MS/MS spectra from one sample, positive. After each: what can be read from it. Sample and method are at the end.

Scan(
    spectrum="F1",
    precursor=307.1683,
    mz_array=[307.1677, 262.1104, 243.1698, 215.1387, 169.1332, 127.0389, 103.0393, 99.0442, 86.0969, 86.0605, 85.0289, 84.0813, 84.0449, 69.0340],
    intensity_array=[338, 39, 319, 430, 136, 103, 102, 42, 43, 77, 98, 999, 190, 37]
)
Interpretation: Candidate ion formulas, none certain: C13H27N2O4S+, score 0.51. Top candidate: [M+H]+ of C13H26N2O4S. Assuming C13H27N2O4S+: main product ions: 243.1698 C12H23N2O3+, 215.1387 C10H19N2O3+, 169.1332 C9H17N2O+, 127.0389 C6H7O3+, 103.0393 C4H7O3+, 99.0442 C5H7O2+, 86.0969 C5H12N+, 86.0605 C4H8NO+, 85.0289 C4H5O2+, 84.0813 C5H10N+, 84.0449 C4H6NO+. Collision energy 27.5.

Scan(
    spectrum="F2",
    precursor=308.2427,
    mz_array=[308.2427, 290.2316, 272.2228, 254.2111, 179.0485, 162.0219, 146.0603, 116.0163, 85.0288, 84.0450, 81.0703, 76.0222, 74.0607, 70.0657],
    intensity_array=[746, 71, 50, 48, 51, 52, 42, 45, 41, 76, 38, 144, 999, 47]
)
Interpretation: Ion formula probably C15H34NO5+. Collision energy 27.5.
Peaks:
  70.0657 C4H8N+
  74.0607 C3H8NO+
  84.0450 C4H6NO+
  85.0288 C4H5O2+
  254.2111 C15H28NO2+ (3 H2O lost)
  272.2228 C15H30NO3+ (2 H2O lost)
  290.2316 C15H32NO4+ (H2O lost)
  308.2427 precursor

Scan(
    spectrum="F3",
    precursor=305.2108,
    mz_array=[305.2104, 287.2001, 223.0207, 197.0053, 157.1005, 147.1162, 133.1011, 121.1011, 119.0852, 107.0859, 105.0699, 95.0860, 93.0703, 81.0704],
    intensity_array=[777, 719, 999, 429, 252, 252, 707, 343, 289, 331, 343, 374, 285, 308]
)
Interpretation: The ion is C19H29O3+. Collision energy 27.5.
Peaks:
  81.0704 C6H9+
  93.0703 C7H9+
  95.0860 C7H11+
  105.0699 C8H9+
  107.0859 C8H11+
  119.0852 C9H11+
  121.1011 C9H13+
  133.1011 C10H13+
  147.1162 C11H15+
  157.1005 C12H13+
  287.2001 C19H27O2+ (H2O lost)
  305.2104 precursor
Candidates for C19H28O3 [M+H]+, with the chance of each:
  11-Ketoandrosterone, CC12CC(=O)C3C(CCC4CC(O)CCC43C)C1CCC2=O 19%
  not listed 81%

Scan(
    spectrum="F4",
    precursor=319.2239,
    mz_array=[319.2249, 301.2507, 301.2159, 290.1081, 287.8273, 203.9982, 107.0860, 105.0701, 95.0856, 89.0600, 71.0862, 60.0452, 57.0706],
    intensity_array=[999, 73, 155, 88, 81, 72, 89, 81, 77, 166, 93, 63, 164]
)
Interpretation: Ion formula probably C18H32NaO3+. Collision energy 27.5.
Peaks:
  57.0706 C4H9+
  71.0862 C5H11+
  95.0856 C7H11+
  105.0701 C8H9+
  107.0860 C8H11+
  319.2249 precursor

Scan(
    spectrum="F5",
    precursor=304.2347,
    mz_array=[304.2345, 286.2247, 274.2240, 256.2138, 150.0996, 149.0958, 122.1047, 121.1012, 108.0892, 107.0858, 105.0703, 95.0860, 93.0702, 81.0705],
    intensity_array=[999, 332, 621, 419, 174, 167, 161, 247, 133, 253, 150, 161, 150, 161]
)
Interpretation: Neutral losses: H2O to 286.2247, CH2O to 274.2240. Fragments with one fitting formula: 121.1012 C9H13+, 107.0858 C8H11+, 95.0860 C7H11+, 93.0702 C7H9+, 81.0705 C6H9+. Collision energy 27.5.

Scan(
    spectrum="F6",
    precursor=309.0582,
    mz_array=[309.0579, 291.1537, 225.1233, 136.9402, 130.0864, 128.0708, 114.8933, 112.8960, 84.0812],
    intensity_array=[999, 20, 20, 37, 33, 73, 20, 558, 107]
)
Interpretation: Fragments with one fitting formula: 130.0864 C6H12NO2+, 128.0708 C6H10NO2+, 84.0812 C5H10N+. Collision energy 27.5.

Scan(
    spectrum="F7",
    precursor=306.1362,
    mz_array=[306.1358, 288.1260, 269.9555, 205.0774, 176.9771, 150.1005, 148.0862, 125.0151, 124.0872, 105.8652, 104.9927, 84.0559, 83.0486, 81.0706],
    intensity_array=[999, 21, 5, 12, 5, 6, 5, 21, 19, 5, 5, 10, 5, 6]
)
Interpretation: Ion formula probably C16H21ClN3O+. Collision energy 27.5.
Peaks:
  81.0706 C6H9+
  83.0486 C5H7O+
  84.0559 C3H6N3+
  124.0872 C6H10N3+
  125.0151 C7H6Cl+
  148.0862 C8H10N3+
  205.0774 C13H14Cl+
  288.1260 C16H19ClN3+ (H2O lost)
  306.1358 precursor
Candidates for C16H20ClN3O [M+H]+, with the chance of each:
  CC1CCC(Cc2ccc(Cl)cc2)C1(O)Cc1ncn[nH]1 13%
  not listed 87%

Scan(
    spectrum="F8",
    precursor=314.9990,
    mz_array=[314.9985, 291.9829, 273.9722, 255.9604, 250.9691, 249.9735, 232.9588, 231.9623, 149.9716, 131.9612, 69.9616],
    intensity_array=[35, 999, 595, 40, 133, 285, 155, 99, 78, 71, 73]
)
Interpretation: Likely inorganic or metal-containing ion. Collision energy 27.5.

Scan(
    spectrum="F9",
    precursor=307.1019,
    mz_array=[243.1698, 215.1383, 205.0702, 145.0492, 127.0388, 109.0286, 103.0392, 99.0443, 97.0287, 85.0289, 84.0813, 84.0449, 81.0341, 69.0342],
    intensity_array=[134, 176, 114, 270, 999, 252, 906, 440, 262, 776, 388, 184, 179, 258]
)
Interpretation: Neutral losses: C6H10O5 to 145.0492, C6H12O6 to 127.0388. Fragments with one fitting formula: 127.0388 C6H7O3+, 109.0286 C6H5O2+, 103.0392 C4H7O3+, 99.0443 C5H7O2+, 97.0287 C5H5O2+, 85.0289 C4H5O2+, 84.0813 C5H10N+, 84.0449 C4H6NO+, 81.0341 C5H5O+, 69.0342 C4H5O+. Collision energy 27.5.

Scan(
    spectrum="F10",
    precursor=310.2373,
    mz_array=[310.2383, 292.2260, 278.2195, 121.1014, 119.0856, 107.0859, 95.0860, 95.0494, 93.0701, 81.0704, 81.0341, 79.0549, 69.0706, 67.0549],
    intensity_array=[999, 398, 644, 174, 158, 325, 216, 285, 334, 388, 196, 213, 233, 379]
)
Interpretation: The ion is C18H32NO3+. Collision energy 27.5.
Peaks:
  67.0549 C5H7+
  69.0706 C5H9+
  79.0549 C6H7+
  81.0341 C5H5O+
  81.0704 C6H9+
  93.0701 C7H9+
  95.0494 C6H7O+
  95.0860 C7H11+
  107.0859 C8H11+
  119.0856 C9H11+
  121.1014 C9H13+
  292.2260 C18H30NO2+ (H2O lost)
  310.2383 precursor

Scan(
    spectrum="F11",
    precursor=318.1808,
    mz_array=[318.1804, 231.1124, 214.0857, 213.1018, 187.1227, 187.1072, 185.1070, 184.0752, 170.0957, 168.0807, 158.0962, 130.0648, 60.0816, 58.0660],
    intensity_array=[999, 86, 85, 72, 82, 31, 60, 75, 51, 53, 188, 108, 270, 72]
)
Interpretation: Likely formula C17H23N3O3 ([M+H]+, ion C17H24N3O3+). Collision energy 27.5.
Peaks:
  58.0660 C3H8N+
  60.0816 C3H10N+
  130.0648 C9H8N+
  158.0962 C11H12N+
  168.0807 C12H10N+
  170.0957 C12H12N+
  184.0752 C12H10NO+
  185.1070 C12H13N2+
  187.1072 C8H15N2O3+
  187.1227 C12H15N2+
  213.1018 C13H13N2O+
  214.0857 C13H12NO2+
  231.1124 C13H15N2O2+ (C4H9NO lost)
  318.1804 precursor

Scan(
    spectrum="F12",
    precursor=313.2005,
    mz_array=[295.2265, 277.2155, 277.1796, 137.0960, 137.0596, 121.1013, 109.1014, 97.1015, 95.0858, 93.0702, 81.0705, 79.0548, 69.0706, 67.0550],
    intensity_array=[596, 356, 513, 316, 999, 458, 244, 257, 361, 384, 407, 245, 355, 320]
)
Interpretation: Likely formula C17H28O5 ([M+H]+, ion C17H29O5+). Collision energy 27.5.
Peaks:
  67.0550 C5H7+
  69.0706 C5H9+
  79.0548 C6H7+
  81.0705 C6H9+
  93.0702 C7H9+
  95.0858 C7H11+
  97.1015 C7H13+
  109.1014 C8H13+
  121.1013 C9H13+
  137.0596 C8H9O2+
  137.0960 C9H13O+
  277.1796 C17H25O3+ (2 H2O lost)

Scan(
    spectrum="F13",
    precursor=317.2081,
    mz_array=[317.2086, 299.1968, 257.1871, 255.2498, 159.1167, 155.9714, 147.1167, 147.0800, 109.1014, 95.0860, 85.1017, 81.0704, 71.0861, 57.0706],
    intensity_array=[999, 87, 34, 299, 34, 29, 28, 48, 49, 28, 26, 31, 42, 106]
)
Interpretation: Neutral losses: C2H4O2 to 257.1871. Fragments with one fitting formula: 147.1167 C11H15+, 109.1014 C8H13+, 95.0860 C7H11+, 85.1017 C6H13+, 81.0704 C6H9+, 71.0861 C5H11+, 57.0706 C4H9+. Collision energy 27.5.

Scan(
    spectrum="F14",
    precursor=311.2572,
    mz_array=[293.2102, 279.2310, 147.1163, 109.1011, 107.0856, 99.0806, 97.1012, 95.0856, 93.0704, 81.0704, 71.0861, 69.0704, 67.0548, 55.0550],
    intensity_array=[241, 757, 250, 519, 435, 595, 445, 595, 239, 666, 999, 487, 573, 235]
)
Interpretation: A weak lead: FA 18:2;O methyl ester, C19H34O3, [M+H]+. Collision energy 27.5.
Peaks:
  55.0550 C4H7+
  67.0548 C5H7+
  69.0704 C5H9+
  71.0861 C5H11+
  81.0704 C6H9+
  93.0704 C7H9+
  95.0856 C7H11+
  97.1012 C7H13+
  99.0806 C6H11O+
  107.0856 C8H11+
  109.1011 C8H13+
  147.1163 C11H15+
  279.2310 C18H31O2+ (CH4O lost)

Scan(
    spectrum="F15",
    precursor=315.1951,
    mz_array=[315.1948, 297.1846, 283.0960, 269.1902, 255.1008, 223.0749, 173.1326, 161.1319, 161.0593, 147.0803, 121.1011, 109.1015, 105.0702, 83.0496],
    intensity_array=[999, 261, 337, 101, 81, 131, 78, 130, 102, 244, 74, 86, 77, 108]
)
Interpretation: The ion is C20H27O3+. Collision energy 27.5.
Peaks:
  83.0496 C5H7O+
  105.0702 C8H9+
  109.1015 C8H13+
  121.1011 C9H13+
  147.0803 C10H11O+
  161.0593 C10H9O2+
  161.1319 C12H17+
  173.1326 C13H17+
  269.1902 C19H25O+ (CH2O2 lost)
  297.1846 C20H25O2+ (H2O lost)
  315.1948 precursor
Candidates, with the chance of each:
  4-Oxoretinoic acid, CC(C=CC1=C(C)C(=O)CCC1(C)C)=CC=CC(C)=CC(=O)O as [M+H]+ 30%
  dihydroxyretinoate, CC(C=CC1=C(C)C(O)CCC1(C)CO)=CC=CC(C)=CC(=O)O as [M+H-H2O]+ 8%
  C=C1C2CC(=O)C3(CCC4C(C)(C)C(O)C(=O)CC4(C)C3C2)C1O as [M+H-H2O]+ 4%
  not listed 58%

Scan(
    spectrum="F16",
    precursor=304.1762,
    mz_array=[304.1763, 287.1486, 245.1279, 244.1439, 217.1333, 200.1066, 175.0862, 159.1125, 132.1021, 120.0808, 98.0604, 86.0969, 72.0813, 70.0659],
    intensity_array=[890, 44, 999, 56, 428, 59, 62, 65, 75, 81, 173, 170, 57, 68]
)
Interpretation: Likely N=C(N)NCCCC1NC(=O)C(Cc2ccccc2)NC1=O or a close isomer (C15H21N5O2, [M+H]+). Collision energy 27.5.
Peaks:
  70.0659 C4H8N+
  72.0813 C4H10N+
  86.0969 C5H12N+
  98.0604 C5H8NO+
  120.0808 C8H10N+
  132.1021 C6H14NO2+
  159.1125 C7H15N2O2+
  175.0862 C10H11N2O+
  200.1066 C13H14NO+
  217.1333 C13H17N2O+ (C2H5N3O lost)
  244.1439 C14H18N3O+ (CH4N2O lost)
  245.1279 C14H17N2O2+ (CH5N3 lost)
  304.1763 precursor
Candidates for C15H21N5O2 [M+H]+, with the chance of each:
  N=C(N)NCCCC1NC(=O)C(Cc2ccccc2)NC1=O 74%
  not listed 26%

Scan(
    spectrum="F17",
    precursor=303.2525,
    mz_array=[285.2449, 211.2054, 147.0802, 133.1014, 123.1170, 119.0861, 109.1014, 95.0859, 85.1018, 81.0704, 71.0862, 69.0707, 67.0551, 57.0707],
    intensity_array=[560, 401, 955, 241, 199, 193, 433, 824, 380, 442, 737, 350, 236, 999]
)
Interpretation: Likely formula C17H34O4 ([M+H]+, ion C17H35O4+). Likely class: Glycerolipids. Collision energy 27.5.
Peaks:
  57.0707 C4H9+
  67.0551 C5H7+
  69.0707 C5H9+
  71.0862 C5H11+
  81.0704 C6H9+
  85.1018 C6H13+
  95.0859 C7H11+
  109.1014 C8H13+
  119.0861 C9H11+
  123.1170 C9H15+
  133.1014 C10H13+
  211.2054 C14H27O+ (C3H8O3 lost)

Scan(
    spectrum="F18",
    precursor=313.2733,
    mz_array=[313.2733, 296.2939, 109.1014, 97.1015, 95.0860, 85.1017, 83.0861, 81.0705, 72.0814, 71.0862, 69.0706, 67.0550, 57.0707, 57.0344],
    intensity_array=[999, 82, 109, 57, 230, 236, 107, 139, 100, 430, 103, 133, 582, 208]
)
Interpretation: Likely the lipid MG 16:0 (C19H38O4, [M+H-H2O]+). Collision energy 27.5.
Peaks:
  57.0344 C3H5O+
  57.0707 C4H9+
  67.0550 C5H7+
  69.0706 C5H9+
  71.0862 C5H11+
  81.0705 C6H9+
  83.0861 C6H11+
  85.1017 C6H13+
  95.0860 C7H11+
  97.1015 C7H13+
  109.1014 C8H13+
  313.2733 precursor

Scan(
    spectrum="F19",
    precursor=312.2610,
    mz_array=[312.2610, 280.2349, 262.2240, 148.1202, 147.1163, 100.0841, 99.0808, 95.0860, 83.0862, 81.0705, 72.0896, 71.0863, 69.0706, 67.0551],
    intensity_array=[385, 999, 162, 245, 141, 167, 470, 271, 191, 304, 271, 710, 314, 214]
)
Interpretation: Neutral losses: CH4O to 280.2349. Fragments with one fitting formula: 99.0808 C6H11O+, 95.0860 C7H11+, 83.0862 C6H11+, 81.0705 C6H9+. Collision energy 27.5.

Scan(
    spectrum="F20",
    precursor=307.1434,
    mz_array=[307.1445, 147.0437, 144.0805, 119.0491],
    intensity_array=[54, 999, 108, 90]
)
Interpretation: [M+H]+ of C19H18N2O2; best candidate, uncertain: O=C(C=Cc1ccc(O)cc1)NCCc1c[nH]c2ccccc12. Collision energy 27.5.
Peaks:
  119.0491 C8H7O+
  144.0805 C10H10N+
  147.0437 C9H7O2+
  307.1445 precursor
Candidates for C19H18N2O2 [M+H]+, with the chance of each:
  O=C(C=Cc1ccc(O)cc1)NCCc1c[nH]c2ccccc12 56%
  O=C(C=Cc1ccc(O)cc1)NCCc1cc2ccccc2[nH]1 3%
  not listed 41%

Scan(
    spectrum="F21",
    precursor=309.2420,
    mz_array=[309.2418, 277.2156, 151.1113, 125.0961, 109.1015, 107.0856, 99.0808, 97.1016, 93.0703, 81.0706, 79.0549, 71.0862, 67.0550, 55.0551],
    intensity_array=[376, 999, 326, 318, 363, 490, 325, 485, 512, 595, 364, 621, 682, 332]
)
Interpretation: A weak lead: FA 18:3;O methyl ester, C19H32O3, [M+H]+. Collision energy 27.5.
Peaks:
  55.0551 C4H7+
  67.0550 C5H7+
  71.0862 C5H11+
  79.0549 C6H7+
  81.0706 C6H9+
  93.0703 C7H9+
  97.1016 C7H13+
  99.0808 C6H11O+
  107.0856 C8H11+
  109.1015 C8H13+
  125.0961 C8H13O+
  151.1113 C10H15O+
  277.2156 C18H29O2+ (CH4O lost)
  309.2418 precursor

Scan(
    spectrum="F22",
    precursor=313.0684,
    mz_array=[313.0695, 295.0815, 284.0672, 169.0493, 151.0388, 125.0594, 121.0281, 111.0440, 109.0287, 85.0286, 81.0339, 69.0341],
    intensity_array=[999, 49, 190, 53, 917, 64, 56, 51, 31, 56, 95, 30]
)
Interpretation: Ion formula probably C15H14NaO6+. Collision energy 27.5.
Peaks:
  81.0339 C5H5O+
  85.0286 C4H5O2+
  111.0440 C6H7O2+
  121.0281 C7H5O2+
  125.0594 C7H9O2+
  151.0388 C8H7O3+
  169.0493 C8H9O4+
  313.0695 precursor

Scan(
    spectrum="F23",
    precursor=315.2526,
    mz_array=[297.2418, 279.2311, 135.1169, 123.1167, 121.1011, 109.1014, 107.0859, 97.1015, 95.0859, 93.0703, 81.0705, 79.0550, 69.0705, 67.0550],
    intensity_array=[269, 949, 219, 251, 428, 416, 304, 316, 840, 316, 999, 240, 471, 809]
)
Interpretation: A weak lead: FA 18:1;O2, C18H34O4, [M+H]+. Collision energy 27.5.
Peaks:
  67.0550 C5H7+
  69.0705 C5H9+
  79.0550 C6H7+
  81.0705 C6H9+
  93.0703 C7H9+
  95.0859 C7H11+
  97.1015 C7H13+
  107.0859 C8H11+
  109.1014 C8H13+
  121.1011 C9H13+
  123.1167 C9H15+
  135.1169 C10H15+
  279.2311 C18H31O2+ (2 H2O lost)
  297.2418 C18H33O3+ (H2O lost)

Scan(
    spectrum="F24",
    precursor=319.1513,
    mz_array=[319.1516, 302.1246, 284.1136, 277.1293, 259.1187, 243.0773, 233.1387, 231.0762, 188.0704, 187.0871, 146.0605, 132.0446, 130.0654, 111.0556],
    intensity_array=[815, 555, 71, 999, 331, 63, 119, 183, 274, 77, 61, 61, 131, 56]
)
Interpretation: Ion formula probably C14H19N6O3+. Collision energy 27.5.
Peaks:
  111.0556 C5H7N2O+
  130.0654 C9H8N+
  132.0446 C8H6NO+
  146.0605 C9H8NO+
  187.0871 C11H11N2O+
  188.0704 C11H10NO2+
  231.0762 C12H11N2O3+ (C2H8N4 lost)
  259.1187 C13H15N4O2+ (CH4N2O lost)
  277.1293 C13H17N4O3+ (CH2N2 lost)
  284.1136 C14H14N5O2+ (H2O + NH3 lost)
  302.1246 C14H16N5O3+ (NH3 lost)
  319.1516 precursor

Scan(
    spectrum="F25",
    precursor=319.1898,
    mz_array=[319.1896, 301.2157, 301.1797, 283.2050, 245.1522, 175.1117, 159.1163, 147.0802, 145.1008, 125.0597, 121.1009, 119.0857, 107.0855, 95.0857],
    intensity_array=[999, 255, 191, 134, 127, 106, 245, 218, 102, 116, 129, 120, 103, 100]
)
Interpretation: The ion is C19H27O4+. Collision energy 27.5.
Peaks:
  95.0857 C7H11+
  107.0855 C8H11+
  119.0857 C9H11+
  121.1009 C9H13+
  125.0597 C7H9O2+
  145.1008 C11H13+
  147.0802 C10H11O+
  159.1163 C12H15+
  175.1117 C12H15O+
  301.1797 C19H25O3+ (H2O lost)
  319.1896 precursor

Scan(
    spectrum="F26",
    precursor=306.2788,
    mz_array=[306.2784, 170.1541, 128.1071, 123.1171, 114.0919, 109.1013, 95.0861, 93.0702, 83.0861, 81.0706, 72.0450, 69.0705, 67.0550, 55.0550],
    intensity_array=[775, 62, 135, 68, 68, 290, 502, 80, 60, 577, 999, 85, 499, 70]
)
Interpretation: Likely the lipid FA 18:3 amide of dimethylamine (C20H35NO, [M+H]+). Collision energy 27.5.
Peaks:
  55.0550 C4H7+
  67.0550 C5H7+
  69.0705 C5H9+
  72.0450 C3H6NO+
  81.0706 C6H9+
  83.0861 C6H11+
  93.0702 C7H9+
  95.0861 C7H11+
  109.1013 C8H13+
  114.0919 C6H12NO+
  123.1171 C9H15+
  128.1071 C7H14NO+
  170.1541 C10H20NO+
  306.2784 precursor

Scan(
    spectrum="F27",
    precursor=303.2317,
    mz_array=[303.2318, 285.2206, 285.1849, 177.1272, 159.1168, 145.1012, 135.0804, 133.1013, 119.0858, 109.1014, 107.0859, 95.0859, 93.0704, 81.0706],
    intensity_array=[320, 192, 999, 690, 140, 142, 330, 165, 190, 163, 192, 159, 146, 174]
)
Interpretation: The ion is C20H31O2+. Collision energy 27.5.
Peaks:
  81.0706 C6H9+
  93.0704 C7H9+
  95.0859 C7H11+
  107.0859 C8H11+
  109.1014 C8H13+
  119.0858 C9H11+
  133.1013 C10H13+
  135.0804 C9H11O+
  145.1012 C11H13+
  159.1168 C12H15+
  177.1272 C12H17O+
  285.2206 C20H29O+ (H2O lost)
  303.2318 precursor

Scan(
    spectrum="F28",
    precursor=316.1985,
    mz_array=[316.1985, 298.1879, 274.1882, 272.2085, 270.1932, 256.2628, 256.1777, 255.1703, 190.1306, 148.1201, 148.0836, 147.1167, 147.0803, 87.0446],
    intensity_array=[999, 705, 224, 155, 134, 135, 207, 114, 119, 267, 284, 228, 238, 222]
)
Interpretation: Neutral losses: H2O to 298.1879, C2H2O to 274.1882, CO2 to 272.2085, C2H4O2 to 256.1777. Fragments with one fitting formula: 147.1167 C11H15+, 87.0446 C4H7O2+. Collision energy 27.5.

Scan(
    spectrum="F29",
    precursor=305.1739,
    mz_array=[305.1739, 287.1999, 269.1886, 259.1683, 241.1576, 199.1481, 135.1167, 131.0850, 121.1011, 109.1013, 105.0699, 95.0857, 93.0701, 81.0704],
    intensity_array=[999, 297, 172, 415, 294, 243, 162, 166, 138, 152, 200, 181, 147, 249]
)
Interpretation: The ion is C18H25O4+. Collision energy 27.5.
Peaks:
  81.0704 C6H9+
  93.0701 C7H9+
  95.0857 C7H11+
  105.0699 C8H9+
  109.1013 C8H13+
  121.1011 C9H13+
  131.0850 C10H11+
  135.1167 C10H15+
  199.1481 C15H19+
  305.1739 precursor
Candidates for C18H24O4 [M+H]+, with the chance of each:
  C=C1CCC(C2CC(=O)OC2=O)C(=O)CCC2C1CC2(C)C 39%
  not listed 61%

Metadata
Source given for the study: Oryza sativa
Instrument: Q Exactive
Title: Reference metabolome of Oryza sativa, several tissues, redundant spectra removed
